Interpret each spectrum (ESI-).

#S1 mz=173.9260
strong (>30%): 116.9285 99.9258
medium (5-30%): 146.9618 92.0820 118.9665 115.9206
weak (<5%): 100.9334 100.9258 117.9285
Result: Likely inorganic or metal-containing ion. Confidence 0.80. Eluted at 14.8 min. CE 40.

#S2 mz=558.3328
strong (>30%): 283.2648 [C18H35O2-]
medium (5-30%): 78.9585 508.3444 544.1120 92.0852 498.5967 233.1409 74.8962
Result: Probably LPC 18:0, C26H54NO7P, as [M+Cl]-. A better scan would help confirm this. Confidence 0.80. Eluted at 14.9 min. CE 40.

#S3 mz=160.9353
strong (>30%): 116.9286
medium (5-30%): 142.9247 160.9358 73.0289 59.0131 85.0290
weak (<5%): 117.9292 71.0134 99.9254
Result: Likely inorganic or metal-containing ion. Confidence 0.80. Eluted at 14.8 min. CE 40.

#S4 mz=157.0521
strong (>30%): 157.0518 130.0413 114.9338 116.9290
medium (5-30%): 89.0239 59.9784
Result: Best ion formula, uncertain: C8H5N4-. A better scan would help confirm this. Eluted at 14.8 min. CE 40.

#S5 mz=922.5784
strong (>30%): 112.9856 [C2H2NaO4-]
medium (5-30%): 92.0853 116.9287 288.0512 [C14H10NO6-]
Result: Best ion formula, uncertain: C48H86NNaO12P-. This ion alone may not settle the call. Confidence 0.54. Eluted at 14.9 min. CE 40.

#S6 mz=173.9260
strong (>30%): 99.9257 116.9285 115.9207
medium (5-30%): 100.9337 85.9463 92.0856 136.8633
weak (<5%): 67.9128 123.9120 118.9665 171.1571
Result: Likely inorganic or metal-containing ion. Confidence 0.80. Eluted at 14.8 min. CE 40.

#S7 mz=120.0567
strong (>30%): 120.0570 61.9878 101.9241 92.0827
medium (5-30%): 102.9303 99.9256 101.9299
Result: Likely inorganic or metal-containing ion. Confidence 0.80. The spectrum may be mixed. Eluted at 14.9 min. CE 40.

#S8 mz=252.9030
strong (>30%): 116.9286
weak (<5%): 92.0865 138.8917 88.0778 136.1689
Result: Likely inorganic or metal-containing ion. Confidence 0.80. Eluted at 14.9 min. CE 40.

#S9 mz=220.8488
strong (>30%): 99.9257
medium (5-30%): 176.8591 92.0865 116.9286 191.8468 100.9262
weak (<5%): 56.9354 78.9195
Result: Likely inorganic or metal-containing ion. Confidence 0.80. Eluted at 14.8 min. CE 40.

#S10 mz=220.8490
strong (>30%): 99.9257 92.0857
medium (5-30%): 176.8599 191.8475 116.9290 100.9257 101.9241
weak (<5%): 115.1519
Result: Likely inorganic or metal-containing ion. Confidence 0.80. Eluted at 15.0 min. CE 40.

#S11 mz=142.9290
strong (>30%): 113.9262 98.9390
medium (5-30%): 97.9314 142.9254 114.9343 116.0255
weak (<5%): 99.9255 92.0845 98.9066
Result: Likely inorganic or metal-containing ion. Confidence 0.80. Eluted at 14.9 min. CE 40.

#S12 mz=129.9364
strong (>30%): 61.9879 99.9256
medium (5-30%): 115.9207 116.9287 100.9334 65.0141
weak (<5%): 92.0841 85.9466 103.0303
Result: Likely inorganic or metal-containing ion. Confidence 0.80. Eluted at 14.9 min. CE 40.

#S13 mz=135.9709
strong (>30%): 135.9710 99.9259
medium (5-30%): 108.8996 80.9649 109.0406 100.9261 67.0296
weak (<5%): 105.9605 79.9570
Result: C2H2NO4S-; most likely C2H3NO4S as [M-H]-. No structure assigned. Eluted at 14.8 min. CE 40.

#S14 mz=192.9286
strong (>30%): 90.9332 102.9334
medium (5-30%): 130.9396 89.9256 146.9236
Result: Likely inorganic or metal-containing ion. Confidence 0.80. Eluted at 15.0 min. CE 40.

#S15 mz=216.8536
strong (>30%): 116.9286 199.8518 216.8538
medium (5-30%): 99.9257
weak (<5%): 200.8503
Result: Likely inorganic or metal-containing ion. Confidence 0.80. Eluted at 15.0 min. CE 40.

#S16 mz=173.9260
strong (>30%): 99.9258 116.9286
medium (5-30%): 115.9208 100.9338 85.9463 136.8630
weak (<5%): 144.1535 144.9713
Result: Likely inorganic or metal-containing ion. Confidence 0.80. Eluted at 15.0 min. CE 40.

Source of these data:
Species: Canis lupus familiaris
Instrument: Thermo Q Exactive Orbitrap
Material: serum
This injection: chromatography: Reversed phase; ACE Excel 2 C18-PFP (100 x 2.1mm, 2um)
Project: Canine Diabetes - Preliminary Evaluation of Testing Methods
